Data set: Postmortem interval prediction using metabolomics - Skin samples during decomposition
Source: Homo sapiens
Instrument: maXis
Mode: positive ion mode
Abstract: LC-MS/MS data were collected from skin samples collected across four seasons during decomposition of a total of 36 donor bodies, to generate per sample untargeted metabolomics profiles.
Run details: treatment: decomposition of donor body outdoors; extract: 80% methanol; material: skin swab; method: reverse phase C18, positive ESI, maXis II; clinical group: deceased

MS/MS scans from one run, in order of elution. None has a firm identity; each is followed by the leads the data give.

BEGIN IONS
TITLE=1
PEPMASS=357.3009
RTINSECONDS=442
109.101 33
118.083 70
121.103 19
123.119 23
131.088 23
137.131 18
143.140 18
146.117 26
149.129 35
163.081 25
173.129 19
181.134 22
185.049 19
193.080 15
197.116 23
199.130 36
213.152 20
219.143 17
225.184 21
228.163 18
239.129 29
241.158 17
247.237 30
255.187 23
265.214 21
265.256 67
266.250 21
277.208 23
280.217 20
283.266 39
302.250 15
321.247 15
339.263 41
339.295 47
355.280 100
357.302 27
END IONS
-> Composition C21H41O4+; not identified further. This scan alone may not settle the call. Much of the strong signal is not assigned to this ion.

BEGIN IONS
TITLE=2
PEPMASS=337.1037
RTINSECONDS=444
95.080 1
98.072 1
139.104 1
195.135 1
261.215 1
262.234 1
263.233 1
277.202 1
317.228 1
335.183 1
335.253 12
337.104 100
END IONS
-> Composition C18H18NaO5+; not identified further. This ion alone may not settle the call.

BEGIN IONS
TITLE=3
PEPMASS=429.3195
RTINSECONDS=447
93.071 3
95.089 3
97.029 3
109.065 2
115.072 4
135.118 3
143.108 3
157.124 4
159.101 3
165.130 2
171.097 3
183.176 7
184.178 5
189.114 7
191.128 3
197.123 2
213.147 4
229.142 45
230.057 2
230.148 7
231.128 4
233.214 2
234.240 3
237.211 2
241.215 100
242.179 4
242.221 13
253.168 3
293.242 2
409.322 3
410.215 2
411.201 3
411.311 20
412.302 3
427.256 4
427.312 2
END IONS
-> Best ion formula, uncertain: C24H45O6+.
Peaks:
- 411.311 = C24H43O5+
- 241.215 = C15H29O2+
- 229.142 = C12H21O4+
- 213.147 = C12H21O3+
- 189.114 = C9H17O4+
- 183.176 = C12H23O+

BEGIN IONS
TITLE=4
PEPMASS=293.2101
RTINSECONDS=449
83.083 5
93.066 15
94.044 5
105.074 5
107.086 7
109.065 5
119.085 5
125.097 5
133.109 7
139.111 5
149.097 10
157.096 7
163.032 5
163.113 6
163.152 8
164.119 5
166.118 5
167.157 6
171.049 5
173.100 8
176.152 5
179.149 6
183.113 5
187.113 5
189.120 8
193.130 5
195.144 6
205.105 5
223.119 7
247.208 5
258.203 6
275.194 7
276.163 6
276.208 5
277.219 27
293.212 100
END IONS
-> Best ion formula, uncertain: C18H29O3+.

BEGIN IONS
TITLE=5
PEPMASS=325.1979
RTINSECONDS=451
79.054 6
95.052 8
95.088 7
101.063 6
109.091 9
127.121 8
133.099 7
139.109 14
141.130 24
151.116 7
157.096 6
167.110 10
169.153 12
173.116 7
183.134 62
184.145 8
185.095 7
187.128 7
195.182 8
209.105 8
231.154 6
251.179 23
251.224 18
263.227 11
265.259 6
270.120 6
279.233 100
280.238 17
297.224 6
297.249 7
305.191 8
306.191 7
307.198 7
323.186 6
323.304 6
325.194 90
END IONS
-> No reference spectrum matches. No confident formula. Small ions: 127.121 C7H15N2+.

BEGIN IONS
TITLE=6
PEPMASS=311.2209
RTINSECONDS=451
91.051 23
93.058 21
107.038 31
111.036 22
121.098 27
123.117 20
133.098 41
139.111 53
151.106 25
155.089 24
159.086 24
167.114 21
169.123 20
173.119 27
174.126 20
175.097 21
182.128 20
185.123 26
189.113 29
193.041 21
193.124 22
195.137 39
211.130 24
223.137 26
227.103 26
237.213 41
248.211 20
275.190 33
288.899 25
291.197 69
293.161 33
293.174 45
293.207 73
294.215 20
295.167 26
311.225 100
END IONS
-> Best ion formula, uncertain: C18H31O4+. This scan alone may not settle the call. Much of the strong signal is not assigned to this ion.

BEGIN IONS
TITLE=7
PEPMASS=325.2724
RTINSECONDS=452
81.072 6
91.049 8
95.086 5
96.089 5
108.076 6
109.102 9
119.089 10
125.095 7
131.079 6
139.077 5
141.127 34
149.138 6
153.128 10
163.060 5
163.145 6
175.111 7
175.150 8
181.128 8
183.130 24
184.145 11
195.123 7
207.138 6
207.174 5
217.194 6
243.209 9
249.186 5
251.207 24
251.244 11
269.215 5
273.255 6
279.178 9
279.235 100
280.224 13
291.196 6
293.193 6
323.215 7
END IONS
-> Best ion formula, uncertain: C20H37O3+.
Peaks:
- 279.235 = C18H31O2+
- 243.209 = C18H27+
- 207.174 = C14H23O+
- 175.150 = C13H19+
- 175.111 = C12H15O+
- 153.128 = C10H17O+
- 141.127 = C9H17O+
- 139.077 = C8H11O2+
- 125.095 = C8H13O+
- 109.102 = C8H13+
- 95.086 = C7H11+

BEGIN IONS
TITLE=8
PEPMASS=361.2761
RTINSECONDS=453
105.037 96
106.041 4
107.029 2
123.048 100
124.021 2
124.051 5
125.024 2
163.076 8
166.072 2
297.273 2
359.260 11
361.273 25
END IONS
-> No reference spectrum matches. Tentative formulas, best first: C20H41O3S+ 0.26.

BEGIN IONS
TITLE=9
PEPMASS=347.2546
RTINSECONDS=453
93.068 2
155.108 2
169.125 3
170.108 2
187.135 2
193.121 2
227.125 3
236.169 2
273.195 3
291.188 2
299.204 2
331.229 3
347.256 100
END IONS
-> Best ion formula, uncertain: C20H36NaO3+. This ion alone may not settle the call.

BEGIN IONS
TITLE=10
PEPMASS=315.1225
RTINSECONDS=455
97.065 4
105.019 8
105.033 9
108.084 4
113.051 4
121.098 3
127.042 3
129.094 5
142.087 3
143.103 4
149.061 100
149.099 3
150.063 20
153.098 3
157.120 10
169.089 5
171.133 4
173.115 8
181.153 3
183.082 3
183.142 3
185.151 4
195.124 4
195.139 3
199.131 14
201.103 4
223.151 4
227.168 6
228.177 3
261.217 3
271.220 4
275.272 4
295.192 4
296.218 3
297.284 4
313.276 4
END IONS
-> Likely Diethylene glycol dibenzoate, O=C(OCCOCCOC(=O)c1ccccc1)c1ccccc1 (C18H18O5, [M+H]+). This scan alone may not settle the call.
Peaks:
- 149.061 = C9H9O2+ (piece *CCOC(=O)c1ccccc1)
- 105.033 = C7H5O+ benzoyl
- 105.019 = C3H5O4+
- 97.065 = C6H9O+
Candidates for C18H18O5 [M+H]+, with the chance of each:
- Diethylene glycol dibenzoate, O=C(OCCOCCOC(=O)c1ccccc1)c1ccccc1: 0.86
- none of these: 0.14

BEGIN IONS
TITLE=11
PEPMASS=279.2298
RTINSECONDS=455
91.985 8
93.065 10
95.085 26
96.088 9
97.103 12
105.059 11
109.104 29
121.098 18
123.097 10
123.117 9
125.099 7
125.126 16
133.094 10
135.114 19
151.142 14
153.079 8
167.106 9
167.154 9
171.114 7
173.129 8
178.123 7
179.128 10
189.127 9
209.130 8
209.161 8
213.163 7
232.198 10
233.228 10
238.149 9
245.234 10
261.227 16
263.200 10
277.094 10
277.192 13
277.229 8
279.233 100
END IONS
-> Best ion formula, uncertain: C18H31O2+. This scan alone may not settle the call.

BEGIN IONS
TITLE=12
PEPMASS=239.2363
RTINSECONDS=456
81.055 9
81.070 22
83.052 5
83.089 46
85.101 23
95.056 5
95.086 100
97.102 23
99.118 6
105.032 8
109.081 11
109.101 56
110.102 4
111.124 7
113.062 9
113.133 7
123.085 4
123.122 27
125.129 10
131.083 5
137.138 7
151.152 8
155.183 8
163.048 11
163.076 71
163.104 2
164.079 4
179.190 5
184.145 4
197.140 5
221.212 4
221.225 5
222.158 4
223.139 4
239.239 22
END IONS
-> Composition C16H31O+; not identified further. This scan alone may not settle the call.
Peaks:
- 239.239 = precursor
- 221.225 = C16H29+
- 113.133 = C8H17+
- 109.101 = C8H13+
- 99.118 = C7H15+
- 97.102 = C7H13+
- 95.086 = C7H11+
- 85.101 = C6H13+
- 81.070 = C6H9+

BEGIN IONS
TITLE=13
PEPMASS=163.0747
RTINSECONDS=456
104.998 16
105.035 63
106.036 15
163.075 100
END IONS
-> Composition C10H11O2+; not identified further. This scan alone may not settle the call.
Peaks:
- 163.075 = precursor
- 105.035 = C7H5O+
Candidates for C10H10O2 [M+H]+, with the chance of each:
- Benzoylacetone, CC(=O)CC(=O)c1ccccc1: 0.26
- Allyl benzoate, C=CCOC(=O)c1ccccc1: 0.18
- none of these: 0.56

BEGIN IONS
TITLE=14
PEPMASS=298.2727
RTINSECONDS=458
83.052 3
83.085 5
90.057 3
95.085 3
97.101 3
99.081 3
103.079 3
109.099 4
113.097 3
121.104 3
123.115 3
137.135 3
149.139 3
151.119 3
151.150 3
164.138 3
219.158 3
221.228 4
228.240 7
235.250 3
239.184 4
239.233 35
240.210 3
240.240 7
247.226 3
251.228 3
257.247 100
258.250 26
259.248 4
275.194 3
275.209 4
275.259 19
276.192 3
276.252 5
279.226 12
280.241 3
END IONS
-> Best ion formula, uncertain: C18H36NO2+. This scan alone may not settle the call.
Peaks:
- 257.247 = C16H33O2+
- 83.085 = C6H11+

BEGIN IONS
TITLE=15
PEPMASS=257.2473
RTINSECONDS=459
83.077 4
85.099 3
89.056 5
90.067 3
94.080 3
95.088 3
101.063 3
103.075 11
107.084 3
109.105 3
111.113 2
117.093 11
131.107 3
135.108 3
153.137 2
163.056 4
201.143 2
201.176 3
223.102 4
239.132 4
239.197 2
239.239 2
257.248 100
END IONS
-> C16H33O2+; most likely C16H32O2 as [M+H]+. No structure assigned.

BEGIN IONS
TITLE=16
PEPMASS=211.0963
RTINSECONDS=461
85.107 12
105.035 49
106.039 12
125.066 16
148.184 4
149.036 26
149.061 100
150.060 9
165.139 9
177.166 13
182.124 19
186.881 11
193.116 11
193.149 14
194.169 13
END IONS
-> Likely 2-(2-Hydroxyethoxy)ethyl benzoate, O=C(OCCOCCO)c1ccccc1 (C11H14O4, [M+H]+). Likely class: Benzene and substituted derivatives. This scan alone may not settle the call.
Peaks:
- 149.061 = C9H9O2+ (piece *CCOC(=O)c1ccccc1)
- 105.035 = C7H5O+ benzoyl
Candidates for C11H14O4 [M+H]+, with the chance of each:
- 2-(2-Hydroxyethoxy)ethyl benzoate, O=C(OCCOCCO)c1ccccc1: 0.71
- none of these: 0.29
